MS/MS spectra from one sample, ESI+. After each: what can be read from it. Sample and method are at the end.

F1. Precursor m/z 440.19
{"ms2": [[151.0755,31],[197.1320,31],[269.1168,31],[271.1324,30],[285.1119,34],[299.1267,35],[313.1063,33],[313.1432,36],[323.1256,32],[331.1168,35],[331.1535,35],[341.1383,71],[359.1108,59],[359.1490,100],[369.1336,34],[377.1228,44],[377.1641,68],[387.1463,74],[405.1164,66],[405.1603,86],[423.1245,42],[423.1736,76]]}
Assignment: Not annotated. Elutes at 4.3 min.

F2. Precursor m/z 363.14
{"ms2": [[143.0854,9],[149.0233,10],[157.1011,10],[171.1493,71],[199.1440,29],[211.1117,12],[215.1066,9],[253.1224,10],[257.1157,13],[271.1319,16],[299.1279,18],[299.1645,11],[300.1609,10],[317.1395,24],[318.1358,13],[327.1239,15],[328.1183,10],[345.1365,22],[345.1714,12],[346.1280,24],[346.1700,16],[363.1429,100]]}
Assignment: Low-mass fragments fit 171.1493 C9H19N2O+, 157.1011 C12H13+, 143.0854 C11H11+. Elutes at 4.4 min.

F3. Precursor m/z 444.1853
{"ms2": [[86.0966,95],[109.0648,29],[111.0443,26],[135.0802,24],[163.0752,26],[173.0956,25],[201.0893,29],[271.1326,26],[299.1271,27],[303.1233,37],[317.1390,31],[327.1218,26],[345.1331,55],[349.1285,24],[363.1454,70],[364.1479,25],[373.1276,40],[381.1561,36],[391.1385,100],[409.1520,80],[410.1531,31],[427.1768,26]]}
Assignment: Low-mass fragments fit 111.0443 C6H7O2+, 109.0648 C7H9O+, 86.0966 C5H12N+. Often a marker: 86.0966 (leucine or isoleucine immonium); isomers are possible. Elutes at 4.4 min.

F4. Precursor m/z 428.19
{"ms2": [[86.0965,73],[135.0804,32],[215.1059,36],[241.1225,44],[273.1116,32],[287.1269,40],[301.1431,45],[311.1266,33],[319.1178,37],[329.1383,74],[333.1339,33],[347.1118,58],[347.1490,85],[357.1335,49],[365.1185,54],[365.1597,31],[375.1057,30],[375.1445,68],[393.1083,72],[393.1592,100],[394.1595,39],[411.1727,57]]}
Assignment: Low-mass fragments fit 135.0804 C9H11O+, 86.0965 C5H12N+. Often a marker: 86.0965 (leucine or isoleucine immonium); isomers are possible. Elutes at 4.4 min.

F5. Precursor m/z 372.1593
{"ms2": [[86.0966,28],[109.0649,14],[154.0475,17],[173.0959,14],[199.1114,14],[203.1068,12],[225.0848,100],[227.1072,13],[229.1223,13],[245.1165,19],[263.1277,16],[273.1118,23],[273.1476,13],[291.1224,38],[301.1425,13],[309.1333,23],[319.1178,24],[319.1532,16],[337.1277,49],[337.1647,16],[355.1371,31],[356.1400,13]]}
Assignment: Probably not a sample metabolite as such: calcium adduct ion, CaC12H32N2O6S+. A better scan would help confirm this. Elutes at 4.5 min.

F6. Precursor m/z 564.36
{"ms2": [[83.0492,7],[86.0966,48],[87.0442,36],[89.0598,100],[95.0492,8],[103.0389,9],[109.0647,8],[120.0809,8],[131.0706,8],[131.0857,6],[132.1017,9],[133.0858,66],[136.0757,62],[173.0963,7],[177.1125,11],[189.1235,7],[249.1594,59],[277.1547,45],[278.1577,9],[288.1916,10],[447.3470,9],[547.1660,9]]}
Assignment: Low-mass fragments fit 136.0757 C8H10NO+, 133.0858 C6H13O3+, 132.1017 C6H14NO2+, 131.0857 C10H11+, 131.0706 C6H11O3+, 120.0809 C8H10N+, 109.0647 C7H9O+, 103.0389 C4H7O3+, 95.0492 C6H7O+, 89.0598 C4H9O2+, 87.0442 C4H7O2+, 86.0966 C5H12N+, 83.0492 C5H7O+. Often a marker: 136.0757 (tyrosine immonium), 133.0858 (polyethylene glycol unit), 89.0598 (polyethylene glycol unit); isomers are possible. Elutes at 4.5 min.

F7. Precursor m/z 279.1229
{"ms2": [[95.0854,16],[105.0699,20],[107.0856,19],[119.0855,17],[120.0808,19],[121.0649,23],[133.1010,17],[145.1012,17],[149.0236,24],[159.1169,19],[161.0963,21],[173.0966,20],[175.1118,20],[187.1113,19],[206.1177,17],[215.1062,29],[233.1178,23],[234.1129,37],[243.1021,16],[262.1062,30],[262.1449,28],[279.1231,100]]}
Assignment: Low-mass fragments fit 159.1169 C12H15+, 145.1012 C11H13+, 133.1010 C10H13+, 121.0649 C8H9O+, 120.0808 C8H10N+, 119.0855 C9H11+, 107.0856 C8H11+, 105.0699 C8H9+, 95.0854 C7H11+. Often a marker: 120.0808 (phenylalanine immonium); isomers are possible. Elutes at 4.5 min.

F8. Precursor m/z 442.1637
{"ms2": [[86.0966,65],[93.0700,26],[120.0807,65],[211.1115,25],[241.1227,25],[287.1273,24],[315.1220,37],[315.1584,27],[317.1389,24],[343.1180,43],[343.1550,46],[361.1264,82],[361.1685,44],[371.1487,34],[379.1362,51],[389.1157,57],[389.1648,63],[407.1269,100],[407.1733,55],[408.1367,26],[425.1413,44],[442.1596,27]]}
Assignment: Low-mass fragments fit 120.0807 C8H10N+, 93.0700 C7H9+, 86.0966 C5H12N+. Often a marker: 120.0807 (phenylalanine immonium), 86.0966 (leucine or isoleucine immonium); isomers are possible. Elutes at 4.5 min.

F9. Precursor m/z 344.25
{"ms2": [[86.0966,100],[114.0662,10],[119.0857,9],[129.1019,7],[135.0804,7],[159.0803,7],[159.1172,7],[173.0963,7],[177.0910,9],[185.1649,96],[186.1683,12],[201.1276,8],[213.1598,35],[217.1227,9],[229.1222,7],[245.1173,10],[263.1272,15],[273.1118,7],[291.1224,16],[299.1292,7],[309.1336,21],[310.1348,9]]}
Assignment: Low-mass fragments fit 135.0804 C9H11O+, 119.0857 C9H11+, 114.0662 C4H8N3O+, 86.0966 C5H12N+. Often a marker: 86.0966 (leucine or isoleucine immonium); isomers are possible. Elutes at 4.5 min.

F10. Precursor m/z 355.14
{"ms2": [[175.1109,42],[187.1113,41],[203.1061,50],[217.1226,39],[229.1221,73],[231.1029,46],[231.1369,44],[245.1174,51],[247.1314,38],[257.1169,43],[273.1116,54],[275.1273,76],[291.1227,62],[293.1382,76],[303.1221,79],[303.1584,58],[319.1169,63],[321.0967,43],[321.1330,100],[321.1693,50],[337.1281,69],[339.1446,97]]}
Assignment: Probably not a sample metabolite as such: calcium adduct ion, CaC14H28O6Na+. Elutes at 4.5 min.

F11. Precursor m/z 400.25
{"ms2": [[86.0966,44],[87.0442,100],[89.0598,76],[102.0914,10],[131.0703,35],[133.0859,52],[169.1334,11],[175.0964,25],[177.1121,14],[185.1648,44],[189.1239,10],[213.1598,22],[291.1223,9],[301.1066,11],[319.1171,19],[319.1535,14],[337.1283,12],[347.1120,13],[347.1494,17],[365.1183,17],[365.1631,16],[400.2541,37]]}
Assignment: Low-mass fragments fit 133.0859 C6H13O3+, 131.0703 C6H11O3+, 102.0914 C5H12NO+, 89.0598 C4H9O2+, 87.0442 C4H7O2+, 86.0966 C5H12N+. Often a marker: 133.0859 (polyethylene glycol unit), 89.0598 (polyethylene glycol unit), 86.0966 (leucine or isoleucine immonium); isomers are possible. Elutes at 4.6 min.

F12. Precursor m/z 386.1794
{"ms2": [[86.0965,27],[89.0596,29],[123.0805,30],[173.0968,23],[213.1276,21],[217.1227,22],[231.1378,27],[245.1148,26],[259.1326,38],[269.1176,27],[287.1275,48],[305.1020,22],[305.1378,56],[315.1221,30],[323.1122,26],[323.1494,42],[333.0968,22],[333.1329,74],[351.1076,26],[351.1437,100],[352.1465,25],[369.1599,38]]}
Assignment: Low-mass fragments fit 123.0805 C8H11O+, 89.0596 C4H9O2+, 86.0965 C5H12N+. Often a marker: 89.0596 (polyethylene glycol unit), 86.0965 (leucine or isoleucine immonium); isomers are possible. Elutes at 4.6 min.

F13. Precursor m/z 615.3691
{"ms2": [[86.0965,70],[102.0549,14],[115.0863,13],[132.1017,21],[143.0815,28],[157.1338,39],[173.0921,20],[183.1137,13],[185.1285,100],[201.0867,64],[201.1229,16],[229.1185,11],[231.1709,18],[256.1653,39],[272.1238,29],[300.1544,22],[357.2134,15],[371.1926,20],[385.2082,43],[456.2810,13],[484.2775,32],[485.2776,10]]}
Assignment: Low-mass fragments fit 173.0921 C7H13N2O3+, 157.1338 C8H17N2O+, 143.0815 C6H11N2O2+, 115.0863 C5H11N2O+, 102.0549 C4H8NO2+, 86.0965 C5H12N+. Often a marker: 86.0965 (leucine or isoleucine immonium); isomers are possible. Elutes at 4.6 min.

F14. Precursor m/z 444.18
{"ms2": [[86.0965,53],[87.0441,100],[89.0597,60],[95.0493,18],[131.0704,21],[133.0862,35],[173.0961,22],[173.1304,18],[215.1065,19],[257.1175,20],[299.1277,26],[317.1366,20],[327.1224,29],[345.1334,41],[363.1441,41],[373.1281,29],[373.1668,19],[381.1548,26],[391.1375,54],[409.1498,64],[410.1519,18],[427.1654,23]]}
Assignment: Low-mass fragments fit 133.0862 C6H13O3+, 131.0704 C6H11O3+, 95.0493 C6H7O+, 89.0597 C4H9O2+, 87.0441 C4H7O2+, 86.0965 C5H12N+. Often a marker: 133.0862 (polyethylene glycol unit), 89.0597 (polyethylene glycol unit), 86.0965 (leucine or isoleucine immonium); isomers are possible. Elutes at 4.6 min.

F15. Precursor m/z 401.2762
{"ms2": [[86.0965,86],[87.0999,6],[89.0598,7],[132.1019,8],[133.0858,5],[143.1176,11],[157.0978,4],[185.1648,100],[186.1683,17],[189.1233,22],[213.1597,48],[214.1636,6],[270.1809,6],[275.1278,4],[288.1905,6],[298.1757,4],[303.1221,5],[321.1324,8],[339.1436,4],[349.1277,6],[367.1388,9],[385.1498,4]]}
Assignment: Low-mass fragments fit 132.1019 C6H14NO2+, 89.0598 C4H9O2+, 86.0965 C5H12N+. Often a marker: 86.0965 (leucine or isoleucine immonium); isomers are possible. Elutes at 4.6 min.

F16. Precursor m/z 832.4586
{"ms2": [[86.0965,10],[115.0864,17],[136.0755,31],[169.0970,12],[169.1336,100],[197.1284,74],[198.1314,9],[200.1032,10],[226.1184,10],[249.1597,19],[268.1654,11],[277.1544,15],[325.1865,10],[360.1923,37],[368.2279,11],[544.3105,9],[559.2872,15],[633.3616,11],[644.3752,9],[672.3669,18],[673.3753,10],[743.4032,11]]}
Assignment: Low-mass fragments fit 169.1336 C9H17N2O+, 169.0970 C8H13N2O2+, 136.0755 C8H10NO+, 115.0864 C5H11N2O+, 86.0965 C5H12N+. Often a marker: 136.0755 (tyrosine immonium); isomers are possible. Elutes at 4.6 min.

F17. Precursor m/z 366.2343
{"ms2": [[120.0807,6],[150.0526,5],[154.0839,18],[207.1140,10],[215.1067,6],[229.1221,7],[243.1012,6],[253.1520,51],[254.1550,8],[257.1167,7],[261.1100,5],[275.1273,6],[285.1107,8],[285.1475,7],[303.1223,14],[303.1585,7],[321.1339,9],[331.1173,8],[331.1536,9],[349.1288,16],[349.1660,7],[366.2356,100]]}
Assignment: Low-mass fragments fit 120.0807 C8H10N+. Elutes at 4.6 min.

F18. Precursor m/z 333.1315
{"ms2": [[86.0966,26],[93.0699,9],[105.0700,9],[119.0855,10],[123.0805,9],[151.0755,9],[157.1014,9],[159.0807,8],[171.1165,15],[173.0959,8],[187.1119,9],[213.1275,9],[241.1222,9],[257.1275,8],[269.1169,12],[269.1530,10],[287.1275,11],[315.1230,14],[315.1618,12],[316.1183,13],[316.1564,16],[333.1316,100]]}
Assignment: Low-mass fragments fit 171.1165 C13H15+, 157.1014 C12H13+, 123.0805 C8H11O+, 119.0855 C9H11+, 105.0700 C8H9+, 93.0699 C7H9+, 86.0966 C5H12N+. Often a marker: 86.0966 (leucine or isoleucine immonium); isomers are possible. Elutes at 4.6 min.

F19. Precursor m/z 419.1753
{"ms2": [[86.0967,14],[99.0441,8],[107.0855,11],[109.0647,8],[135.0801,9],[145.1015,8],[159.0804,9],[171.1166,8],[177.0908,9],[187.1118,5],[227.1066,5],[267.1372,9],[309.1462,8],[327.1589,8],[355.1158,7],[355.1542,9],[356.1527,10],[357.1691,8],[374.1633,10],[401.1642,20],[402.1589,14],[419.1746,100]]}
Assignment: Low-mass fragments fit 171.1166 C13H15+, 145.1015 C11H13+, 109.0647 C7H9O+, 107.0855 C8H11+, 99.0441 C5H7O2+, 86.0967 C5H12N+. Often a marker: 86.0967 (leucine or isoleucine immonium); isomers are possible. Elutes at 4.7 min.

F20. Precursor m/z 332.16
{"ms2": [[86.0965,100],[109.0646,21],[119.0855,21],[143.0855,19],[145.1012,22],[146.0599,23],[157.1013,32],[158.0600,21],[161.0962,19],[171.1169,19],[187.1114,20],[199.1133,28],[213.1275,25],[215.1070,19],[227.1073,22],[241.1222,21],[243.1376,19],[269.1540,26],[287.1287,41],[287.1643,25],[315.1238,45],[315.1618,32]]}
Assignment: Low-mass fragments fit 171.1169 C13H15+, 157.1013 C12H13+, 145.1012 C11H13+, 143.0855 C11H11+, 119.0855 C9H11+, 109.0646 C7H9O+, 86.0965 C5H12N+. Often a marker: 86.0965 (leucine or isoleucine immonium); isomers are possible. Elutes at 4.7 min.

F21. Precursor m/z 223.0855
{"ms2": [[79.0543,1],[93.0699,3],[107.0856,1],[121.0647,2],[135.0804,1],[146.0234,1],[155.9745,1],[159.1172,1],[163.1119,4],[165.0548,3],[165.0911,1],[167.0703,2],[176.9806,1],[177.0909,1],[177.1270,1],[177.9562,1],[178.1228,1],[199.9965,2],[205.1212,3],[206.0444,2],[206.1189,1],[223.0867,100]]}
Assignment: Low-mass fragments fit 121.0647 C8H9O+, 107.0856 C8H11+, 93.0699 C7H9+, 79.0543 C6H7+. Elutes at 4.7 min.

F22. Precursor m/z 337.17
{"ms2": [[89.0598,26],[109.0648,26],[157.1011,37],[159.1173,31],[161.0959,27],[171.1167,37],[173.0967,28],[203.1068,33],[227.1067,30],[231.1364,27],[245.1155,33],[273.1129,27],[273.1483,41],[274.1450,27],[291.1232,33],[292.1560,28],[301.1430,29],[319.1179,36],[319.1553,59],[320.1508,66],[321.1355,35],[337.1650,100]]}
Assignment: Probably not a sample metabolite as such: calcium adduct ion, CaC14H32NO3Cl+. Elutes at 4.7 min.

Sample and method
Source given for the study: environmental samples
Acquired on: Q Exactive
Preparation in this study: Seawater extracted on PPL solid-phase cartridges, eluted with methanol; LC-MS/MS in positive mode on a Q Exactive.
Extract: PPL solid-phase extraction
Method: positive mode
Material: seawater dissolved organic matter
Study: Marine DOM Hawaii K-Bay Survey
Keywords: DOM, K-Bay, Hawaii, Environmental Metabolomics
